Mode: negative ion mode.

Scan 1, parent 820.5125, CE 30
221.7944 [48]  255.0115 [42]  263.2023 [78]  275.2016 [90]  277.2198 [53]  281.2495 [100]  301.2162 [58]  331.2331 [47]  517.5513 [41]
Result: Probably PC 36:7, C44H74NO8P, as [M+HCOO]-. Eluted at 5.9 min.

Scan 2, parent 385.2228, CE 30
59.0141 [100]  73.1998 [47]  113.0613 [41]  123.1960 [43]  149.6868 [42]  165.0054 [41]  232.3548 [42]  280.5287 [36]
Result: Tentative composition C20H33O7-. Much of the strong signal is not assigned to this ion. The spectrum may be mixed. Eluted at 5.5 min.

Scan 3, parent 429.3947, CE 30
50.0373 [8]  57.9373 [7]  59.0138 [100][C2H3O2-]  87.0090 [15][C3H3O3-]  87.8889 [8]  143.0709 [8][C7H11O3-]  212.7573 [8]  346.3412 [7]
Result: Tentative composition C26H53O4-. The spectrum may be mixed. Eluted at 6.0 min.

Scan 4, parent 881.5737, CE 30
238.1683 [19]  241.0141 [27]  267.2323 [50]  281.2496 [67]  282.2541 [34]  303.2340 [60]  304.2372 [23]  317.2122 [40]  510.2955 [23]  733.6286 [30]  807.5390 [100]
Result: Ion formula C48H83NO11P-; adduct and structure open. Class: Glycerophospholipids. The selected precursor is its M+1 isotope peak. Eluted at 5.5 min.

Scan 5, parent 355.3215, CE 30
59.0138 [4][C2H3O2-]  88.0026 [2]  94.9279 [2]  100.0856 [2]  295.2664 [7]  309.3167 [12][C21H41O- loss of CH2O2]  355.3226 [100][C22H43O3- (precursor)]
Result: Tentative composition C22H43O3-. This scan alone may not settle the call. Eluted at 5.8 min.

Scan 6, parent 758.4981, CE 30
193.1236 [15][C12H17O2-]  196.0376 [15][C5H11NO5P-]  249.1855 [100][C16H25O2-]  267.2354 [22]  269.2497 [48]  271.2817 [16]  275.2011 [42][C18H27O2-]  279.1978 [22]  281.2494 [27][C18H33O2-]  291.1972 [26][C18H27O3-]  293.2119 [17][C18H29O3-]  301.2195 [48]  309.2079 [40][C18H29O4-]  350.7245 [15]  758.4907 [35][C40H73NO10P- (precursor)]
Result: Tentative composition C40H73NO10P-. Eluted at 5.7 min.

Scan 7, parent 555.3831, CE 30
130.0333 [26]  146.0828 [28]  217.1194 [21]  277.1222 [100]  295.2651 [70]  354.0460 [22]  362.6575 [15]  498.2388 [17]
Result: Candidate ion formulas, none certain: C30H55N2O5S- (score 0.23, explains 61%). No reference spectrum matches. Eluted at 5.5 min.

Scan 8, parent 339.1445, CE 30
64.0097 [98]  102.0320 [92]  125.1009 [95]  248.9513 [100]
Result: Ion formula C17H23O7-; adduct and structure open. Another ion of the same compound would help confirm this. The spectrum may be mixed. Eluted at 5.9 min.

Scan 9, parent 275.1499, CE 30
52.2292 [26]  54.1120 [25]  59.0138 [77][C2H3O2-]  87.0088 [36][C3H3O3-]  275.1511 [100][C13H23O6- (precursor)]
Result: Tentative composition C13H23O6-. Eluted at 5.9 min.

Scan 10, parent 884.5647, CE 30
114.8791 [12]  153.1777 [14]  267.2337 [17][C17H31O2-]  269.2491 [100][C17H33O2-]  271.2075 [26][C19H27O-]  295.2651 [15][C19H35O2-]  301.2168 [27][C20H29O2-]  303.2306 [27]  315.1971 [26][C20H27O3-]  430.9586 [14]  517.0256 [14]  810.5167 [15]
Result: Tentative composition C47H83NO12P-. Eluted at 5.8 min.
Structure candidates for C46H83NO10P [M+HCOO]-, most likely first: CCCCCCCCCCCCCCCCCC(=O)OCC(COP(=O)(O)OCC[N+](C)(C)C)OC(=O)CCCC=CCC1C=CC(=O)C1C=CC(O)CCCCC 0.07; CCCCCCCCCCCCCCCCCC(=O)OC(COC(=O)CCCC=CCC1C=CC(=O)C1C=CC(O)CCCCC)COP(=O)(O)OCC[N+](C)(C)C 0.03; other 0.90

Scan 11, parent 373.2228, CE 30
59.0139 [100][C2H3O2-]  87.0083 [19][C3H3O3-]  88.9049 [18]  183.1239 [15]  371.7170 [20]
Result: Tentative composition C19H33O7-. The spectrum may be mixed. Eluted at 5.6 min.

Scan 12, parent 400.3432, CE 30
59.0139 [100][C2H3O2-]  120.9870 [23]  213.2234 [23][C14H29O-]  333.3469 [26]
Result: Tentative composition C23H46NO4-. Eluted at 5.5 min.

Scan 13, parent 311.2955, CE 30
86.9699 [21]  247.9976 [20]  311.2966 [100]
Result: Ion formula C20H39O2-; adduct and structure open. This scan alone may not settle the call. The spectrum may be mixed. Eluted at 5.8 min.

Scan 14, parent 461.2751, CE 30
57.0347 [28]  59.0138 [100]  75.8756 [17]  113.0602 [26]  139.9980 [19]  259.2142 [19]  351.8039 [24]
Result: No formula scored well. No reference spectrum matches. The spectrum may be mixed. Eluted at 5.9 min.

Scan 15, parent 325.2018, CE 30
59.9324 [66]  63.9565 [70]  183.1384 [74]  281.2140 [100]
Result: Tentative composition C18H29O5-. The spectrum may be mixed. Eluted at 5.7 min.

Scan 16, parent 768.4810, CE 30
162.0984 [20]  255.2332 [100][C16H31O2-]  293.2136 [46]  599.1334 [24]
Result: Likely formula C41H72NO10P ([M-H]-, ion C41H71NO10P-). Class: Glycerophospholipids. This scan alone may not settle the call. Eluted at 5.7 min.
Structure candidates for C41H72NO10P [M-H]-, most likely first: CCCCCCCCCCCCCCCC(=O)OCC(COP(=O)(O)OCCN)OC(=O)CCCC=CCC1C=CC(=O)C1C=CC(O)CCCCC 0.17; other 0.83

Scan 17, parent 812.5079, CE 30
140.0117 [37][C2H7NO4P-]  269.1499 [29]  283.2647 [100][C18H35O2-]  464.3065 [31][C27H45O4P-•]
Result: Tentative composition C43H75NO11P-. Eluted at 5.8 min.

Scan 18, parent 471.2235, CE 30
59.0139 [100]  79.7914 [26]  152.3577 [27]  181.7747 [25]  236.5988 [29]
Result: Tentative composition C23H35O10-. Another ion of the same compound would help confirm this. Much of the strong signal is not assigned to this ion. The spectrum may be mixed. Eluted at 5.6 min.

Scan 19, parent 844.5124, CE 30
113.9746 [12]  194.2094 [16]  261.1856 [83][C17H25O2-]  275.2018 [100][C18H27O2-]  287.2007 [72]  295.2288 [20][C18H31O3-]  301.2188 [51]  770.4867 [47]  771.4754 [14]
Result: Tentative composition C47H75NO10P-. Eluted at 5.5 min.

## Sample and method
Sample origin: Caenorhabditis elegans
MS platform: Thermo Orbitrap ID-X Tribrid
Preparation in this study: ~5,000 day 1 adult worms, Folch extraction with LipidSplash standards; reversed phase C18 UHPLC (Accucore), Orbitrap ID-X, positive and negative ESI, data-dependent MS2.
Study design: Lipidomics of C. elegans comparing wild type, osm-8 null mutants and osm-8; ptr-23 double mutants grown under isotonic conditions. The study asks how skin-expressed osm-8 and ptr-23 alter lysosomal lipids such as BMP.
Sample: method: negative mode lipidomics, C18; time: day 1 adult; material: whole worms (day 1 adults); genotype: wild type; medium: NGM plates with OP50, 51 mM NaCl
Dataset: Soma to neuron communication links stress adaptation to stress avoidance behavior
